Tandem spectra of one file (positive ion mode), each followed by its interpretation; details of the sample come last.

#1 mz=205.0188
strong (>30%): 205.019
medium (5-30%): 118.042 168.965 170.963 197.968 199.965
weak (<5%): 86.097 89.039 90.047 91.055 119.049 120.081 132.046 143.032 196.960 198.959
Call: Reads as inorganic or metal-containing ion. This scan alone may not settle the call. (p = 0.78). It comes off at 2.1 min.

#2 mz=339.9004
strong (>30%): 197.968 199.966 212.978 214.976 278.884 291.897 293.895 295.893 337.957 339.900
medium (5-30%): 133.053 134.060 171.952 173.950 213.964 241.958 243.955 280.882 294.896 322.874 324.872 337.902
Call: Reads as inorganic or metal-containing ion. (p = 0.80). It comes off at 2.1 min.

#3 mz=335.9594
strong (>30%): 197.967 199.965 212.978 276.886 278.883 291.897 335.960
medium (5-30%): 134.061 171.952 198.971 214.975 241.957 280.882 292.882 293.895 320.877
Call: Reads as inorganic or metal-containing ion. (p = 0.80). It comes off at 2.1 min.

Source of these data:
Source: Pseudoceratina (sponge)
Sample: method: C18 reversed phase, positive ESI, Bruker ImpactII Qq-TOF; material: frozen sponge tissue; extract: dichloromethane-methanol (1:1)
Dataset: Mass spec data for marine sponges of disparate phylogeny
